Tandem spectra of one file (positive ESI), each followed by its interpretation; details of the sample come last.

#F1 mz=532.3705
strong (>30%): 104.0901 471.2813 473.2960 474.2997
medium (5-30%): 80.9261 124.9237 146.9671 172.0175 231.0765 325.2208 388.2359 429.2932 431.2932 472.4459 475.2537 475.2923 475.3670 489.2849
Best ion formula, uncertain: C26H56NNaO6P+. This scan alone may not settle the call. It comes off at 460 s.

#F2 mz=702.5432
strong (>30%): 184.0590 339.2823 340.2877
medium (5-30%): 85.0961 91.8615 121.0859 [C5H13O3+] 139.0456 151.1341 202.0475 [C4H13NO6P+] 215.1242 295.8305 308.2783 339.3636 [C23H47O+] 353.8673 364.2512 365.2549 515.4909 561.5202 [C37H69O3+]
Best ion formula, uncertain: C39H77NO7P+. Class: Glycerophospholipids. Confidence 0.72. It comes off at 493 s.

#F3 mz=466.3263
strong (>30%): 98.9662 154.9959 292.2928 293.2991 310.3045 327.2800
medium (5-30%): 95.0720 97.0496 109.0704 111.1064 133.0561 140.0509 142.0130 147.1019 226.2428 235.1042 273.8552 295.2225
Best ion formula, uncertain: C23H49NO6P+. This scan alone may not settle the call. It comes off at 420 s.

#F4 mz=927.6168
strong (>30%): 464.3107
medium (5-30%): 104.0870 132.0855 184.0592 198.0465 210.1817 292.2946 300.1582 339.2886 [C21H39O3+] 446.3049 464.3962 [C25H54NO6+] 465.3158 466.3175 544.3331 588.3199 793.6599 923.0196 924.0161
Best ion formula, uncertain: C46H93N2O12P2+. Another ion of the same compound would help confirm this. Confidence 0.83. It comes off at 424 s.

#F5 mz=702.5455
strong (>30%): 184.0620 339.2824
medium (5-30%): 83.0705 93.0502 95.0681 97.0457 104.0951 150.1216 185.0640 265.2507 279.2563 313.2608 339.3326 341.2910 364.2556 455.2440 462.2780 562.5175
Best ion formula, uncertain: C39H77NO7P+. This scan alone may not settle the call. It comes off at 533 s.

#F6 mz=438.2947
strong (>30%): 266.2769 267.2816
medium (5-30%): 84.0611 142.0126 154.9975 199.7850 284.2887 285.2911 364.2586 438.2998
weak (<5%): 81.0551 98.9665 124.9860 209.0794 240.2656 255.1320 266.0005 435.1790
Best ion formula, uncertain: C21H45NO6P+. This scan alone may not settle the call. It comes off at 412 s.

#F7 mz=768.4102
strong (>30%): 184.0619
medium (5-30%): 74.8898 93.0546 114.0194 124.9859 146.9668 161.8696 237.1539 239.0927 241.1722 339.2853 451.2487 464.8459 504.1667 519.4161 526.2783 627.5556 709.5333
Unknown. It comes off at 442 s.

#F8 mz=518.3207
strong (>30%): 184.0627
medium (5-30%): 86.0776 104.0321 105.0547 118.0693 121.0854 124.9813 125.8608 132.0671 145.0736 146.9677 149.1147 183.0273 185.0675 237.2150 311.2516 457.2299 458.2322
Best ion formula, uncertain: C26H49NO7P+. This scan alone may not settle the call. Much of the strong signal is not assigned to this ion. It comes off at 373 s.

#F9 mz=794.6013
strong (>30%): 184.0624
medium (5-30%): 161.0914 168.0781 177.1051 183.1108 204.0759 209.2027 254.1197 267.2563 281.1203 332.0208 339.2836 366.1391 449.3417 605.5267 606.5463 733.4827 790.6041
Best ion formula, uncertain: C46H85NO7P+. This scan alone may not settle the call. Much of the strong signal is not assigned to this ion. It comes off at 457 s.

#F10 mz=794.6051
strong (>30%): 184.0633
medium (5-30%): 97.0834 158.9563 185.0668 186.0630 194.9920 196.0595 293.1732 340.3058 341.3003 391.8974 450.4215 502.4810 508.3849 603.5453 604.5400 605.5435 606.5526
Best ion formula, uncertain: C46H85NO7P+. This scan alone may not settle the call. It comes off at 481 s.

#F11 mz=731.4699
strong (>30%): 86.0791 184.0617 382.2654 [C15H36N5O6+]
medium (5-30%): 87.0353 92.9759 120.0695 140.0484 [C10H6N+] 161.1166 [C8H17O3+] 185.0610 [C12H9O2+] 211.2016 268.2224 302.1484 378.9790 383.2658 450.3394 467.3548 495.3438 496.3515
Ion C38H63N6O8+, likely [M+H]+ of C38H62N6O8; structure open. This scan alone may not settle the call. Confidence 0.81. It comes off at 438 s.
Candidates for C38H62N6O8 [M+H]+, with the chance of each: 11% CCCCCCCCCCCCCC(=O)NCC(=O)NC(CC(N)=O)C(=O)NC(C(=O)NC(Cc1ccccc1)C(=O)NC(C)C(=O)O)C(C)CC (in silico) | 89% none of these

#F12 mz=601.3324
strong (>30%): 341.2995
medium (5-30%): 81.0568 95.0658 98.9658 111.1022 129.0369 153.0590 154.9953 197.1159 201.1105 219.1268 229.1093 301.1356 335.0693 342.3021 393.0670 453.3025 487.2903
Best ion formula, uncertain: C27H54O12P+. This scan alone may not settle the call. It comes off at 439 s.

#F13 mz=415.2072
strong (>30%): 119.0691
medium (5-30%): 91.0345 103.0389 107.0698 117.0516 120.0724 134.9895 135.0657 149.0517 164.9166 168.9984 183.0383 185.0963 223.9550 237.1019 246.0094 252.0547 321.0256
Unknown. It comes off at 363 s.

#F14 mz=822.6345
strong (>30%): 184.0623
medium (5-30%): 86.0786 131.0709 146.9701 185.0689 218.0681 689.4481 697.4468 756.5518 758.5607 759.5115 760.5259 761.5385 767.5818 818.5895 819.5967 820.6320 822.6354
Best ion formula, uncertain: C48H89NO7P+. This scan alone may not settle the call. Much of the strong signal is not assigned to this ion. It comes off at 544 s.

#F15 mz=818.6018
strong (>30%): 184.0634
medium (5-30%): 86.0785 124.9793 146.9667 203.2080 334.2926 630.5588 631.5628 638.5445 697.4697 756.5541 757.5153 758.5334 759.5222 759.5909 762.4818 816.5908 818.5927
Best ion formula, uncertain: C48H85NO7P+. This scan alone may not settle the call. It comes off at 539 s.

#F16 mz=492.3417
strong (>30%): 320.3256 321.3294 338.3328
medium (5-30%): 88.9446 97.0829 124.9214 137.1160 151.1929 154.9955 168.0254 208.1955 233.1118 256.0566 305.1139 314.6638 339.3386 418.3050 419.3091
Best ion formula, uncertain: C25H51NO6P+. This scan alone may not settle the call. It comes off at 460 s.

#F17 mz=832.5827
strong (>30%): 184.0624 650.5292 832.5893 [C48H83NO8P+ precursor]
medium (5-30%): 105.0895 123.0729 133.0745 301.2890 [C22H37+] 362.1352 [C15H25NO7P+] 491.4670 649.5106 650.5672 651.5320 652.5370 707.4865 [C40H70NO7P+•] 708.4994 [C40H71NO7P+] 766.5710 [C44H81NO7P+ (C4H2O lost)] 773.5064 [C45H74O8P+ (C3H9N lost)] 774.5206 [C45H75O8P+•]
Best ion formula, uncertain: C48H83NO8P+. This scan alone may not settle the call. Confidence 0.72. It comes off at 539 s.

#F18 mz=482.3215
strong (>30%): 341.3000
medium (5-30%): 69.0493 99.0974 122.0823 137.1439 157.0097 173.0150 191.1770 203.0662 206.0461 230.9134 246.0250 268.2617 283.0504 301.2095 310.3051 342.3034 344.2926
Best ion formula, uncertain: C23H49NO7P+. Another ion of the same compound would help confirm this. It comes off at 439 s.

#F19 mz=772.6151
strong (>30%): 184.0615
medium (5-30%): 69.0708 [C5H9+] 115.0343 142.9883 [C5H4O3P+] 145.9442 151.9933 161.1242 185.0619 212.0128 319.1227 332.1519 339.2868 399.9188 442.0813 451.8949 459.3205 [C25H48O5P+] 606.5693 772.6038
Likely the lipid PC O-36:2 (C44H86NO7P, [M+H]+). This scan alone may not settle the call. Confidence 0.71. It comes off at 443 s.

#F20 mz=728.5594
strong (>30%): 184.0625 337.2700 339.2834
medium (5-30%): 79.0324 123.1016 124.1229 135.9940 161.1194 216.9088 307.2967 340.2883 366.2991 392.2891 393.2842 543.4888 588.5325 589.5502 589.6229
Best ion formula, uncertain: C41H79NO7P+. It comes off at 517 s.

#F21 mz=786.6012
strong (>30%): 184.0611
medium (5-30%): 83.0651 86.0766 125.0059 142.9836 146.9716 176.8620 184.0942 185.0627 198.9708 238.1286 239.0990 251.0678 [C9H16O6P+] 298.9848 496.2884 555.2625 603.5494 605.5544
Composition C44H85NO8P+; not identified further. Class: Glycerophospholipids. This scan alone may not settle the call. Confidence 0.94. It comes off at 429 s.

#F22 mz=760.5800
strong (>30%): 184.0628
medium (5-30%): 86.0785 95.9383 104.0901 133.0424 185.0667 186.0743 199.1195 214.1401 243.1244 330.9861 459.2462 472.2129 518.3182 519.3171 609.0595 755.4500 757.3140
Best ion formula, uncertain: C42H83NO8P+. This scan alone may not settle the call. Much of the strong signal is not assigned to this ion. It comes off at 404 s.

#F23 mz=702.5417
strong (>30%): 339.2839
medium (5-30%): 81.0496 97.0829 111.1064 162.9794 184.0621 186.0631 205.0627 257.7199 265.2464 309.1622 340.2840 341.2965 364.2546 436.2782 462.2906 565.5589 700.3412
Best ion formula, uncertain: C39H77NO7P+. This scan alone may not settle the call. It comes off at 567 s.

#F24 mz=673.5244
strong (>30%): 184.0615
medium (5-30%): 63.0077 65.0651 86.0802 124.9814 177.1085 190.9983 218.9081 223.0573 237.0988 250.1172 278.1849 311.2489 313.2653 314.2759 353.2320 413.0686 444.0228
Best ion formula, uncertain: C37H74N2O6P+. This scan alone may not settle the call. It comes off at 554 s.

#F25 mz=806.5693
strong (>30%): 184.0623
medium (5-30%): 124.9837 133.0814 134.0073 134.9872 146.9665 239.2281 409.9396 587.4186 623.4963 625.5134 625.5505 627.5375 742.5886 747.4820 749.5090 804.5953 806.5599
Best ion formula, uncertain: C46H81NO8P+. This scan alone may not settle the call. Much of the strong signal is not assigned to this ion. It comes off at 522 s.

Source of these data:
Sample origin: Homo sapiens
MS platform: maXis
Preparation in this study: Sputum thawed, extracted with ethyl acetate/methanol or ethanol, diluted in methanol with ampicillin standard; UPLC Kinetex C18 column, 0.1% formic acid water/acetonitrile gradient, Bruker maXis impact qTOF.
Run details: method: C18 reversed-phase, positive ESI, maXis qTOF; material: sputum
Project: Cross Sectional CF Sputum Samples
